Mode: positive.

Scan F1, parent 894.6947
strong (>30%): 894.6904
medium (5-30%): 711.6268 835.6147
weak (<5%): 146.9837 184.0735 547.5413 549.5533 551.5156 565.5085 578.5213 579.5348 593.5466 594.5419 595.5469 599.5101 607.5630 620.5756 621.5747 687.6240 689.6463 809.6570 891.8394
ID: A weak lead: PC 42:1, C50H98NO8P, [M+Na]+. Eluted at 11.0 min.
Assigned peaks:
  146.9837 = C4H4O4P+
  551.5156 = C37H68NaO+
  835.6147 = C47H89NaO8P+ (loss of C3H9N)
  894.6904 = C50H98NNaO8P+ precursor

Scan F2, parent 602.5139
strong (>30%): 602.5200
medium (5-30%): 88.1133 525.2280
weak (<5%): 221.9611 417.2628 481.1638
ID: Fragments with one fitting formula: 88.1133 C5H14N+. Ranked ion formulas (unconfirmed): C38H68NO4+, score 0.15. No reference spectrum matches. Eluted at 11.0 min.

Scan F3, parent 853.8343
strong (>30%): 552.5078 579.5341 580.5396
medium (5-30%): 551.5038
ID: Ion formula probably C53H109N2O5+. This ion alone may not settle the call. Eluted at 10.8 min.

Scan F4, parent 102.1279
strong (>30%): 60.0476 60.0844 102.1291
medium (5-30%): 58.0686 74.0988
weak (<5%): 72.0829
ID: Ion formula probably C6H16N+. May be an in-source fragment. Some main peaks are unassigned, so the spectrum may be mixed. Eluted at 11.0 min.

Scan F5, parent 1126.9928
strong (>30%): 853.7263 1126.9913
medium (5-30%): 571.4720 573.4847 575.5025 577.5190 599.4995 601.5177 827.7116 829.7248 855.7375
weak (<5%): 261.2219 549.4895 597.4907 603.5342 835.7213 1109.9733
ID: Ion formula probably C71H132NO8+. Eluted at 11.0 min.
Assigned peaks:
  261.2219 = C18H29O+
  827.7116 = C53H95O6+
  829.7248 = C53H97O6+
  853.7263 = C55H97O6+
  855.7375 = C54H97NO6+•
  1109.9733 = C71H129O8+ (loss of NH3)
  1126.9913 = C71H132NO8+ precursor

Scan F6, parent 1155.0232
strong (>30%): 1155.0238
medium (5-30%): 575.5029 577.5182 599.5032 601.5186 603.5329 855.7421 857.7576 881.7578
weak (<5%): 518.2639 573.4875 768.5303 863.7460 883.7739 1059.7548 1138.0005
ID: [M+NH4]+ of C73H132O8; a weak lead is CCCCCC=CCC=CCCCCCCCC(=O)OCC(COC(=O)CCCCCCCC=CCC=CCCCCC)OC(=O)CCCCCC(CCCCCCCCCCC)OC(=O)CCCCCCCCCCCCCCC or something close to it. Class: Glycerolipids. Eluted at 11.2 min.
Assigned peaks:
  855.7421 = C55H99O6+
  857.7576 = C55H101O6+
  881.7578 = C57H101O6+
  883.7739 = C57H103O6+
  1138.0005 = C73H133O8+ (loss of NH3)
  1155.0238 = C73H136NO8+ precursor
Candidates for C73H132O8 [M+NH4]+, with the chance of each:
  0.22 CCCCCC=CCC=CCCCCCCCC(=O)OCC(COC(=O)CCCCCCCC=CCC=CCCCCC)OC(=O)CCCCCCCC(CCCCCCCCC)OC(=O)CCCCCCCCCCCCCCC
  0.18 CCCCCC=CCC=CCCCCCCCC(=O)OCC(COC(=O)CCCCCCCC=CCC=CCCCCC)OC(=O)CCCCCC(CCCCCCCCCCC)OC(=O)CCCCCCCCCCCCCCC
  0.13 CCCCCC=CCC=CCCCCCCCC(=O)OCC(COC(=O)CCCCCCCC=CCC=CCCCCC)OC(=O)CCCC(CCCCCCCCCCCCC)OC(=O)CCCCCCCCCCCCCCC
  0.47 none of these

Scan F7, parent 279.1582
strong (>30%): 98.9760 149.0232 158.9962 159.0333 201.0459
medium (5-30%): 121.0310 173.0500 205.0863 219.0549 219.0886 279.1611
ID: Probably not a sample metabolite as such: calcium adduct ion, CaC10H27N2O4+. Eluted at 11.1 min.

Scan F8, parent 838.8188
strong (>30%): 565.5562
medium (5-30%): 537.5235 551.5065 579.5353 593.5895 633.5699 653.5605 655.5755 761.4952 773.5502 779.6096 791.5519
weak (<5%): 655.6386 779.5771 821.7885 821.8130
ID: Ion formula probably C53H108NO5+. Eluted at 11.2 min.
Assigned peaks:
  537.5235 = C35H69O3+
  565.5562 = C37H73O3+
  593.5895 = C39H77O3+

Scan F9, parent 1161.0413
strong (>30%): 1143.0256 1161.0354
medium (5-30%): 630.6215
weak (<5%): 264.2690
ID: Ion C72H138NO9+, likely [M+H]+ of C72H137NO9; structure open. Eluted at 10.7 min.
Assigned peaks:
  264.2690 = C18H34N+
  1143.0256 = C72H136NO8+ (loss of H2O)
  1161.0354 = C72H138NO9+ precursor

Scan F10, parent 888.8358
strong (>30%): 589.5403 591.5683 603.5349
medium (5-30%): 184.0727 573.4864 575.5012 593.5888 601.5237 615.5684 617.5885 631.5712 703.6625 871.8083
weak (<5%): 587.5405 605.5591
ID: The ion is C57H110NO5+. Class: Glycerolipids. A better scan would help confirm this. Eluted at 11.0 min.
Assigned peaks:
  184.0727 = C9H12O4+•
  575.5012 = C37H67O4+
  587.5405 = C39H71O3+
  589.5403 = C38H71NO3+•
  591.5683 = C39H75O3+
  593.5888 = C39H77O3+
  603.5349 = C39H71O4+
  615.5684 = C41H75O3+
  617.5885 = C41H77O3+
  631.5712 = C41H75O4+
  703.6625 = C46H87O4+
  871.8083 = C57H107O5+ (loss of NH3)

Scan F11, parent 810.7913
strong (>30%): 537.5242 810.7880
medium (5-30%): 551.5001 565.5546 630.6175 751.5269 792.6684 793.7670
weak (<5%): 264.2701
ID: Losses from the precursor: NH3 to 793.7670. No formula scored well. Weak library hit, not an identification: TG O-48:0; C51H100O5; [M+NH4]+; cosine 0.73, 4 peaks. Eluted at 10.9 min.

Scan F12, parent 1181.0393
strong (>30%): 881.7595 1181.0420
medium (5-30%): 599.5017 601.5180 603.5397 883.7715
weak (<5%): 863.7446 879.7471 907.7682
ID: Ion formula probably C75H138NO8+. Class: Glycerolipids. Eluted at 11.2 min.
Assigned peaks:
  863.7446 = C57H99O5+
  879.7471 = C57H99O6+
  881.7595 = C57H101O6+
  883.7715 = C57H103O6+
  1181.0420 = C75H138NO8+ precursor

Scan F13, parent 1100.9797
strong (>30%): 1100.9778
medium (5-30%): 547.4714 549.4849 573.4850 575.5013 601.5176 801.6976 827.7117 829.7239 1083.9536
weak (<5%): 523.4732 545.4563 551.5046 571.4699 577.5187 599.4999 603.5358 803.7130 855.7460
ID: Ion formula probably C69H130NO8+. Eluted at 10.9 min.

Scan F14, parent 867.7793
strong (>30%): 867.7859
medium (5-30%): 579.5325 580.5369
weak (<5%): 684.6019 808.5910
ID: The ion is C55H104NaO5+. This ion alone may not settle the call. Eluted at 11.0 min.

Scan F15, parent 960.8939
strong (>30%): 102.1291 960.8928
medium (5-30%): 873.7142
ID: Ion formula probably C61H118NO6+. Eluted at 10.5 min.

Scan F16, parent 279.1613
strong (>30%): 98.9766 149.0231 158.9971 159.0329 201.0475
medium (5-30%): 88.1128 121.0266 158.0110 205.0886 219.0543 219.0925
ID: Probably not a sample metabolite as such: calcium adduct ion, CaC10H27N2O4+. Eluted at 10.7 min.

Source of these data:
Organism: Mus musculus
Enos background: +/+
Material: sciatic nerve
Genotype: db/m
Health: control
Data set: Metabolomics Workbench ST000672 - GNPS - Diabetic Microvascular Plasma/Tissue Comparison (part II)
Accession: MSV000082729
